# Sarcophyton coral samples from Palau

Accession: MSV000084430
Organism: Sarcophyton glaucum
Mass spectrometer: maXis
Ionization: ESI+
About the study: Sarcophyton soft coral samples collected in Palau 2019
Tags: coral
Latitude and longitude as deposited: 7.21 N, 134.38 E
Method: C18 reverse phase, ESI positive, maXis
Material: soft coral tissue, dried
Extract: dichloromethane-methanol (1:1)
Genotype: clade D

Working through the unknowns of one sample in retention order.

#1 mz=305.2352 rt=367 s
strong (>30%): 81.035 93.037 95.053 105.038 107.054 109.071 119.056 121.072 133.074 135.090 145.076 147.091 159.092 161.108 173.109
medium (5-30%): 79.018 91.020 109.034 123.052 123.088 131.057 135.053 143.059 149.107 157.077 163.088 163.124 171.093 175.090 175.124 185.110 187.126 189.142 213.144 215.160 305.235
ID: Small ions: 149.107 C9H13N2+, 79.018 C5H3O+.

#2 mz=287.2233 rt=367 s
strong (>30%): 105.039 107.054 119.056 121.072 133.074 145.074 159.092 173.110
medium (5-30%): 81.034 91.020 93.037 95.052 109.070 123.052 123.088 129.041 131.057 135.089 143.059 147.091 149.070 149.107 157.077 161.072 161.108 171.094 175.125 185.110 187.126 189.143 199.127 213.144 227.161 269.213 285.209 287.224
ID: Mass differences fit H2O to 269.213. Small ions: 161.108 C10H13N2+, 149.107 C9H13N2+.

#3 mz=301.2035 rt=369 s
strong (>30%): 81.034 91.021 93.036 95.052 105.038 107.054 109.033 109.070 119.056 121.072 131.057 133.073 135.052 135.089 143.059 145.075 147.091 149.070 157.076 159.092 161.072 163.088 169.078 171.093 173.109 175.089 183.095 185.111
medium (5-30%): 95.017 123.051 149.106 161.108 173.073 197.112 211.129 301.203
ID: Small ions: 161.108 C10H13N2+, 81.034 C5H5O+.

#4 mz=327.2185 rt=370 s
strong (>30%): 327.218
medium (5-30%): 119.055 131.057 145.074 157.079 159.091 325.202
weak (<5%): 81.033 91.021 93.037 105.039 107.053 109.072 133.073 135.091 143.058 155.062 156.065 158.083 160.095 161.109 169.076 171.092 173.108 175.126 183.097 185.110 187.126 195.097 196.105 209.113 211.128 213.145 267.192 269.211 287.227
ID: Small ions: 171.092 C11H11N2+, 135.091 C8H11N2+.

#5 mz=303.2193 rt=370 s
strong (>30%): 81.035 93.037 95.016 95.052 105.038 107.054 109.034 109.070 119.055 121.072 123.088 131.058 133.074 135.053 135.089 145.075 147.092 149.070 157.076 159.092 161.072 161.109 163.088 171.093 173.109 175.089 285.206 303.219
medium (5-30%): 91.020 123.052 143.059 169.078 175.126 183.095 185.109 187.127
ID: Not annotated.

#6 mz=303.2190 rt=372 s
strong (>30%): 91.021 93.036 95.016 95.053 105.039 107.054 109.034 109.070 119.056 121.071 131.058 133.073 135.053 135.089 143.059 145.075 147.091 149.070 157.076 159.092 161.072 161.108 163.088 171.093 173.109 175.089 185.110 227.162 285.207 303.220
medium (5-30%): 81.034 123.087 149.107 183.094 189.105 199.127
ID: Mass differences fit H2O to 285.207. Small ions: 161.108 C10H13N2+, 149.107 C9H13N2+.

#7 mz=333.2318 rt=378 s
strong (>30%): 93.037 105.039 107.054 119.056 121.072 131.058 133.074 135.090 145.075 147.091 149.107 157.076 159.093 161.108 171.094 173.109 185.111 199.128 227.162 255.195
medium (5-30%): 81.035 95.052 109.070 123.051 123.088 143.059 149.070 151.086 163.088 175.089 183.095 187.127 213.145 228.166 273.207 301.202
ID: Small ions: 149.107 C9H13N2+.

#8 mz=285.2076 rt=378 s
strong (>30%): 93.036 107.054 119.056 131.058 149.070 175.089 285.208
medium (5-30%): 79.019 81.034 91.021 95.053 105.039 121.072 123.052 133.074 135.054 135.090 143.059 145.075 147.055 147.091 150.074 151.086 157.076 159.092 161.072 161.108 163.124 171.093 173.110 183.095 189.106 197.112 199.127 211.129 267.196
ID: Mass differences fit H2O to 267.196.

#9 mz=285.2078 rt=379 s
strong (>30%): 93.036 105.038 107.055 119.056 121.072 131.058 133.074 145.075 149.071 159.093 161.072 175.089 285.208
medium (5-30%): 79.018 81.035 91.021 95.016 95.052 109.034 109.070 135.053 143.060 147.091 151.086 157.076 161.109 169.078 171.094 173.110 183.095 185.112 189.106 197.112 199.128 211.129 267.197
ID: Mass differences fit H2O to 267.197.

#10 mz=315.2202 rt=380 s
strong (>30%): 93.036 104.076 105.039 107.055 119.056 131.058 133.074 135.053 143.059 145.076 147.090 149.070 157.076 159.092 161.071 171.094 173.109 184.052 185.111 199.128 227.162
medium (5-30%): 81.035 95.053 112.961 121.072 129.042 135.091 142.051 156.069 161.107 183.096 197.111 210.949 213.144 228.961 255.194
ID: No annotation.

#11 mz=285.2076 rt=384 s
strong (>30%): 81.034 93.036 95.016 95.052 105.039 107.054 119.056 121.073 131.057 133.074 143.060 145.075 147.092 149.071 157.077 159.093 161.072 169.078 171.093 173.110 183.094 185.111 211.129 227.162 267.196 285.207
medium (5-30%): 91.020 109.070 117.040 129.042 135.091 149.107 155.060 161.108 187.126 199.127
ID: Mass differences fit H2O to 267.196. Small ions: 149.107 C9H13N2+, 143.060 C9H7N2+.

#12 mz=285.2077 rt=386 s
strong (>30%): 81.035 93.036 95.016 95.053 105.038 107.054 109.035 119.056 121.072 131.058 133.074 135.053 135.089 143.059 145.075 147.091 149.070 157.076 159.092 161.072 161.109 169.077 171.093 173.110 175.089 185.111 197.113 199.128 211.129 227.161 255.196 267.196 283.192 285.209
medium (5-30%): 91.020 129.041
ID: Mass differences fit H2O to 267.196, CH2O to 255.196.

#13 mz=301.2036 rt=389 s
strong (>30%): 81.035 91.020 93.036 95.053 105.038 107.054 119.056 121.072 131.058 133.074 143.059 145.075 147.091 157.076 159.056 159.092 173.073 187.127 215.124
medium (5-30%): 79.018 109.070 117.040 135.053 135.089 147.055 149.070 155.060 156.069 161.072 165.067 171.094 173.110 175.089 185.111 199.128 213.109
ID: Small ions: 79.018 C5H3O+.

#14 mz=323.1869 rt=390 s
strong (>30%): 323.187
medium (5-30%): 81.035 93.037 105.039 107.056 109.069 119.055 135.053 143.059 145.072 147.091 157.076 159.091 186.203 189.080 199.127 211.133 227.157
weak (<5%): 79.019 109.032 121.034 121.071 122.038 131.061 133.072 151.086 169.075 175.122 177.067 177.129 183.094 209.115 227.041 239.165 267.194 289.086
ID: Mass differences fit C6H10O4 to 177.129.

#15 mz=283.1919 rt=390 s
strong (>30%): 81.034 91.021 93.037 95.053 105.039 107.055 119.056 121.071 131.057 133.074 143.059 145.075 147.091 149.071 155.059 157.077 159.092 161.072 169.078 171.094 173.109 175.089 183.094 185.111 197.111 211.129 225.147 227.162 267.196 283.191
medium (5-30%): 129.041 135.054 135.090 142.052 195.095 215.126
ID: No confident match or formula.

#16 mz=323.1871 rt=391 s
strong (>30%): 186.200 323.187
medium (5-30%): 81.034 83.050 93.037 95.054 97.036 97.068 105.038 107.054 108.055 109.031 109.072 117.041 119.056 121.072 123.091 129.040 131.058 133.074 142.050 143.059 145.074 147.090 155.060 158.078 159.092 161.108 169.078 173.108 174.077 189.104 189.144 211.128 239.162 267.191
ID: Small ions: 123.091 C7H11N2+.
